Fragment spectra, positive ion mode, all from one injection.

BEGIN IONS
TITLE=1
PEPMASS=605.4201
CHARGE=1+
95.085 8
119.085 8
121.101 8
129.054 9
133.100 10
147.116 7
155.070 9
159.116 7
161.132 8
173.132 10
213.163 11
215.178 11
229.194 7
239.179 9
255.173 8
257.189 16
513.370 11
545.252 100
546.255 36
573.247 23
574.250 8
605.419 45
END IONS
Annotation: Fragments with one fitting formula: 173.132 C13H17+, 161.132 C12H17+, 159.116 C12H15+, 155.070 C8H11O3+, 147.116 C11H15+, 133.100 C10H13+, 129.054 C6H9O3+, 121.101 C9H13+, 119.085 C9H11+, 95.085 C7H11+. No formula scored well. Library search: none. Elutes at 10.9 min.

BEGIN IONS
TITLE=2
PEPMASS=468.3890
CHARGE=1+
57.069 11 C4H9+
71.085 17 C5H11+
85.101 16 C6H13+
89.059 100
99.116 4 C7H15+
107.070 9 C4H11O3+
117.091 5 C6H13O2+
130.086 7
133.085 85
151.096 4 C6H15O4+
177.111 23
195.122 5 C8H19O5+
239.148 6 C10H23O6+
257.246 5 C16H33O2+
283.174 16 C12H27O7+
437.266 5
END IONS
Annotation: Tentatively Hexaethylene glycol monododecyl ether, CCCCCCCCCCCCOCCOCCOCCOCCOCCOCCO or a related isomer (C24H50O7, [M+NH4]+). Elutes at 10.9 min.
Chance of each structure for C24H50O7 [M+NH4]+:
Hexaethylene glycol monododecyl ether, CCCCCCCCCCCCOCCOCCOCCOCCOCCOCCO, p=56%
not listed, p=44%

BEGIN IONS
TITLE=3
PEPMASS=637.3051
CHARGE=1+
147.116 8 C11H15+
184.073 9
189.163 4 C14H21+
239.045 6 C11H12O4P+
283.261 10 C18H35O2+
295.106 6 C8H25O7P2+
309.280 8
310.280 4
337.022 27 C11H15O8P2+
393.085 43 C15H23O8P2+
469.115 14 C21H27O8P2+
525.177 77 C25H35O8P2+
581.240 100 C29H43O8P2+
END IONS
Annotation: [M+H]+ of C33H50O8P2; best candidate, uncertain: CC(C)(C)c1ccc(OP2(=O)OCC3(CO2)COP(=O)(Oc2ccc(C(C)(C)C)cc2C(C)(C)C)OC3)c(C(C)(C)C)c1. Elutes at 10.5 min.
Chance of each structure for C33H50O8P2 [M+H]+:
CC(C)(C)c1ccc(OP2(=O)OCC3(CO2)COP(=O)(Oc2ccc(C(C)(C)C)cc2C(C)(C)C)OC3)c(C(C)(C)C)c1, p=63%
not listed, p=37%

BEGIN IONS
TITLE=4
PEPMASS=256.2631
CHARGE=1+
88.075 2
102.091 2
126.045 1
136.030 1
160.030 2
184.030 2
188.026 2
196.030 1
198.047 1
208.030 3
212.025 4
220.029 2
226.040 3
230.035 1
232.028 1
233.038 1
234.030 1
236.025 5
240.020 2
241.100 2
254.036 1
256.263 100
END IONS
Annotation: Best ion formula, uncertain: C16H34NO+. A better scan would help confirm this. Elutes at 10.5 min.

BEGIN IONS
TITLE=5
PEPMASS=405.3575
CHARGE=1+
57.070 8 C4H9+
71.085 20 C5H11+
81.070 8 C6H9+
83.085 9 C6H11+
85.101 18 C6H13+
89.059 100
95.085 12 C7H11+
107.070 12 C4H11O3+
109.100 13 C8H13+
119.085 8 C9H11+
121.101 9 C9H13+
123.117 12 C9H15+
133.085 51
151.095 13 C6H15O4+
153.091 10 C9H13O2+
177.112 11
195.123 30 C8H19O5+
265.061 31
265.158 12
335.140 52
373.060 7
373.254 7
END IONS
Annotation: C23H49O5+; most likely C23H48O5 as [M+H]+. No structure assigned. Elutes at 11.0 min.
Chance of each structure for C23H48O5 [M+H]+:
2-[2-[2-(2-pentadecoxyethoxy)ethoxy]ethoxy]ethanol, CCCCCCCCCCCCCCCOCCOCCOCCOCCO, p=26%
not listed, p=74%

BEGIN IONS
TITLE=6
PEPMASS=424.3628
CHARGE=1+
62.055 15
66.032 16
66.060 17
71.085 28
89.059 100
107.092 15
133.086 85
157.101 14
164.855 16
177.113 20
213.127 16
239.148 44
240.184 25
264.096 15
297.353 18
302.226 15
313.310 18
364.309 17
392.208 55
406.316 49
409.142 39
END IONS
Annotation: Tentatively Laureth-5, CCCCCCCCCCCCOCCOCCOCCOCCOCCO or a related isomer (C22H46O6, [M+NH4]+). Elutes at 10.8 min.

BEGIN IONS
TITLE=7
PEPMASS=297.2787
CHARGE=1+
69.069 30 C5H9+
81.069 32 C6H9+
83.085 38 C6H11+
85.101 16 C6H13+
95.085 44 C7H11+
97.064 18 C6H9O+
97.101 50 C7H13+
107.085 25 C8H11+
109.101 35 C8H13+
111.080 20 C7H11O+
111.116 31 C8H15+
121.101 40 C9H13+
123.116 17 C9H15+
135.116 60 C10H15+
139.111 18 C9H15O+
149.132 55 C11H17+
153.127 17 C10H17O+
163.148 33 C12H19+
177.163 20
191.179 17
247.242 100 C18H31+
265.252 57 C18H33O+
END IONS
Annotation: C19H37O2+; most likely C19H36O2 as [M+H]+. No structure assigned. Elutes at 10.6 min.

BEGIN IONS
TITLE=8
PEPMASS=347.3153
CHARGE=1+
81.069 41 C6H9+
89.059 100
95.085 64 C7H11+
107.085 46 C8H11+
109.100 77 C8H13+
121.100 44 C9H13+
123.116 59 C9H15+
135.116 65 C10H15+
149.131 57 C11H17+
151.095 51 C6H15O4+
175.147 39 C13H19+
179.998 46
193.121 39
213.127 47
231.209 42 C17H27+
291.156 51
315.230 95
322.002 40
327.991 47
329.244 55
329.282 46
331.987 53
END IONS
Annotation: Best ion formula, uncertain: C20H43O4+. Elutes at 10.8 min.
Chance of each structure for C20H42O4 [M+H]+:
icosane-1,2,3,4-tetrol, CCCCCCCCCCCCCCCCC(O)C(O)C(O)CO, p=14%
3-methoxynonadecane-1,2,3-triol, CCCCCCCCCCCCCCCCC(O)(OC)C(O)CO, p=5%
2-[2-(2-tetradecoxyethoxy)ethoxy]ethanol, CCCCCCCCCCCCCCOCCOCCOCCO, p=4%
not listed, p=77%

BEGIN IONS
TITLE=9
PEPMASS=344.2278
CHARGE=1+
133.086 100 C6H13O3+ (*CCOCCOCCO)
335.999 40
END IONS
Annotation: Likely heptaethylene glycol, OCCOCCOCCOCCOCCOCCOCCO (C14H30O8, [M+NH4]+). A better scan would help confirm this. Elutes at 11.1 min.
Chance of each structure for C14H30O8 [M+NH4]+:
heptaethylene glycol, OCCOCCOCCOCCOCCOCCOCCO, p=89%
not listed, p=11%

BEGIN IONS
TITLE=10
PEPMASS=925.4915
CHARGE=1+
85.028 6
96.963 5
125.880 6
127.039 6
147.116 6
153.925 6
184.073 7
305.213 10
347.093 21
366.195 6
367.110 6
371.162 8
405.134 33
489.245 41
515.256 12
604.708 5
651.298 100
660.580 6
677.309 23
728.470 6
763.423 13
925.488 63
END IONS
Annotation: Fragments with one fitting formula: 147.116 C11H15+, 127.039 C6H7O3+, 85.028 C4H5O2+. No formula scored well. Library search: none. Elutes at 10.5 min.

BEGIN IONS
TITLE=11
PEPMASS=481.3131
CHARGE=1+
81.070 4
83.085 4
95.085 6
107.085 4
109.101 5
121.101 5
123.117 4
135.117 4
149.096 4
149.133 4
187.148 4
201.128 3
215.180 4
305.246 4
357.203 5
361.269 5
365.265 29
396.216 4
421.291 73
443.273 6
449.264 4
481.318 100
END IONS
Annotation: Neutral losses: C2H4O2 to 421.291. Fragments with one fitting formula: 123.117 C9H15+, 121.101 C9H13+, 109.101 C8H13+, 95.085 C7H11+, 83.085 C6H11+, 81.070 C6H9+. No formula scored well. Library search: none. Elutes at 10.6 min.

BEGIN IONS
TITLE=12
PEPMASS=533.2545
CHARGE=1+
505.260 5 C32H33N4O2+
515.242 73 C33H31N4O2+
516.245 25
533.252 100 C33H33N4O3+ precursor
END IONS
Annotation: Best ion formula, uncertain: C33H33N4O3+. Elutes at 10.8 min.

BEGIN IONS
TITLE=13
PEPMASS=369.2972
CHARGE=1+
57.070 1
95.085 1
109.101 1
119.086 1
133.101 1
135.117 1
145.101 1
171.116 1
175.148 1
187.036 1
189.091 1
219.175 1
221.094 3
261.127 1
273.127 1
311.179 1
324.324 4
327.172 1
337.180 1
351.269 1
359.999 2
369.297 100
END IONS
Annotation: Ion formula C20H42NaO4+; adduct and structure open. This ion alone may not settle the call. Elutes at 10.7 min.

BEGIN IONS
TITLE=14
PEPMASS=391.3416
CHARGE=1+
57.069 10 C4H9+
71.085 19 C5H11+
85.101 19 C6H13+
89.059 100
90.063 4
107.070 13 C4H11O3+
130.086 6
133.085 55
151.096 12 C6H15O4+
177.111 8
195.122 22 C8H19O5+
391.343 4 C22H47O5+ precursor
END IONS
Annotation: Tentatively 2-[2-[2-(2-tetradecoxyethoxy)ethoxy]ethoxy]ethanol, CCCCCCCCCCCCCCOCCOCCOCCOCCO or a related isomer (C22H46O5, [M+H]+). Elutes at 10.7 min.
Chance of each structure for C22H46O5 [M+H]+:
2-[2-[2-(2-tetradecoxyethoxy)ethoxy]ethoxy]ethanol, CCCCCCCCCCCCCCOCCOCCOCCOCCO, p=64%
not listed, p=36%

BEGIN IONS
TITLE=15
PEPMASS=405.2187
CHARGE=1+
71.085 9 C5H11+
265.062 89 C13H14O4P+
266.065 19
335.140 100 C18H24O4P+
336.143 32
405.218 33 C23H34O4P+ precursor
END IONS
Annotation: C23H34O4P+; most likely C23H33O4P as [M+H]+. No structure assigned. Likely class: Organic phosphoric acids and derivatives. Elutes at 10.6 min.
Chance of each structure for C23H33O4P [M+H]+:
CCC(C)(C)c1ccc(OP(=O)(OC)Oc2ccc(C(C)(C)CC)cc2)cc1 (in silico), p=17%
not listed, p=83%

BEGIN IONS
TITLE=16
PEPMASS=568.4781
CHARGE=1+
57.069 9 C4H9+
71.085 20 C5H11+
73.064 5 C4H9O+
83.085 6 C6H11+
85.101 19 C6H13+
87.043 5 C4H7O2+
89.059 100
97.101 7 C7H13+
107.070 8 C4H11O3+
111.116 6 C8H15+
117.090 6 C6H13O2+
130.085 6
133.085 90
149.095 4 C10H13O+
177.111 23
234.125 13
242.129 15
327.199 5 C14H31O8+
334.191 17
END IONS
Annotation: Tentatively CCCCCCCCCCCCCCCCOCCOCCOCCOCCOCCOCCOCCO or a related isomer (C30H62O8, [M+NH4]+). Elutes at 11.1 min.
Chance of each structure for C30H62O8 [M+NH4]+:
CCCCCCCCCCCCCCCCOCCOCCOCCOCCOCCOCCOCCO, p=66%
not listed, p=34%

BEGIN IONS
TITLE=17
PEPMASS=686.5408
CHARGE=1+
57.070 7 C4H9+
71.085 16 C5H11+
73.064 8 C4H9O+
85.101 17 C6H13+
87.044 11 C4H7O2+
89.059 100 C4H9O2+
97.101 5 C7H13+
107.070 10 C4H11O3+
117.091 9 C6H13O2+
130.086 8
133.085 90 C6H13O3+
177.112 22 C8H17O4+
END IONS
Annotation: Tentatively CCCCCCCCCCCCCCCOCCOCCOCCOCCOCCOCCOCCOCCOCCOCCO or a related isomer (C35H72O11, [M+NH4]+). Elutes at 10.9 min.
Chance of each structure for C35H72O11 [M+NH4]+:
CCCCCCCCCCCCCCCOCCOCCOCCOCCOCCOCCOCCOCCOCCOCCO, p=40%
not listed, p=60%

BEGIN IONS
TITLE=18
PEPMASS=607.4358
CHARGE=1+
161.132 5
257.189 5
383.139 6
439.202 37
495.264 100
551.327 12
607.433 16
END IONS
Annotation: Best ion formula, uncertain: C39H59O5+. A better scan would help confirm this. Some main peaks are unassigned, so the spectrum may be mixed. Elutes at 11.0 min.

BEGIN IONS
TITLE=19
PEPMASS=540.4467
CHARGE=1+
57.070 5 C4H9+
71.085 9 C5H11+
85.101 10 C6H13+
89.059 94
107.070 7 C4H11O3+
130.086 6
133.085 100
177.111 23
283.175 4 C12H27O7+
327.201 13 C14H31O8+
END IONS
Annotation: Tentatively CCCCCCCCCCCCCCOCCOCCOCCOCCOCCOCCOCCO or a related isomer (C28H58O8, [M+NH4]+). Elutes at 10.7 min.
Chance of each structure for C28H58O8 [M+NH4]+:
CCCCCCCCCCCCCCOCCOCCOCCOCCOCCOCCOCCO, p=58%
not listed, p=42%

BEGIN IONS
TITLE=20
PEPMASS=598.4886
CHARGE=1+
57.070 8 C4H9+
71.085 16 C5H11+
73.064 6 C4H9O+
85.101 19 C6H13+
87.044 9 C4H7O2+
89.059 100
97.101 6 C7H13+
107.070 7 C4H11O3+
109.101 6 C8H13+
130.086 6
133.085 86
177.111 24
227.201 7 C14H27O2+
END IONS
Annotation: Tentatively CCCCCCCCCCCCCCCOCCOCCOCCOCCOCCOCCOCCOCCO or a related isomer (C31H64O9, [M+NH4]+). Likely class: Organooxygen compounds. Elutes at 10.9 min.
Chance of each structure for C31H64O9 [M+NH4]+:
CCCCCCCCCCCCCCCOCCOCCOCCOCCOCCOCCOCCOCCO, p=64%
not listed, p=36%

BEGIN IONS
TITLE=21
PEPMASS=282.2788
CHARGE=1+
69.069 8 C5H9+
81.069 8 C6H9+
83.085 15 C6H11+
95.085 11 C7H11+
97.101 20 C7H13+
100.075 9 C5H10NO+
109.101 10 C8H13+
111.080 7 C7H11O+
111.116 14 C8H15+
114.091 14 C6H12NO+
121.101 9 C9H13+
123.116 6 C9H15+
128.106 12 C7H14NO+
135.116 14 C10H15+
139.111 6 C9H15O+
142.122 8 C8H16NO+
149.132 14 C11H17+
163.147 9
177.163 6
247.241 38 C18H31+
265.252 31 C18H33O+
282.278 100 C18H36NO+ precursor
END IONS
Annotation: A weak lead: FA 18:1 amide, C18H35NO, [M+H]+. Elutes at 10.5 min.

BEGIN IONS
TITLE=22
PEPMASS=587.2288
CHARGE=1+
455.221 1
456.227 1
481.198 1
482.208 3
483.216 8
484.221 4
485.227 1
496.186 1 C29H26N3O5+
499.212 1 C32H27N4O2+
500.218 2
501.224 1
511.211 13 C33H27N4O2+
512.214 6
513.223 1
527.205 14 C33H27N4O3+
528.209 6
529.215 1
543.237 18 C34H31N4O3+
544.240 8
545.241 1
559.229 1
587.227 100 C35H31N4O5+ precursor
END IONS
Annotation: Best ion formula, uncertain: C35H31N4O5+. A better scan would help confirm this. Elutes at 10.8 min.
Chance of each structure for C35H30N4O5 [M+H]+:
C=CC1=C(C)c2cc3[nH]c(c(C=CC(=O)O)c3C)c3c4nc(cc5[nH]c(cc1n2)c(C)c5C=C)C(C)=C4C(=O)C3C(=O)OC, p=27%
not listed, p=73%

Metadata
Source given for the study: environmental samples
Instrument: LTQ Orbitrap Elite
Study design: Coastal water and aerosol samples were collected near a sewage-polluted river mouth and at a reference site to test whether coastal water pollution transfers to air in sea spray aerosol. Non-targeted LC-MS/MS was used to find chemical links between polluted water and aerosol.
This injection: material: seawater or river water, PPL solid-phase extract
Dataset: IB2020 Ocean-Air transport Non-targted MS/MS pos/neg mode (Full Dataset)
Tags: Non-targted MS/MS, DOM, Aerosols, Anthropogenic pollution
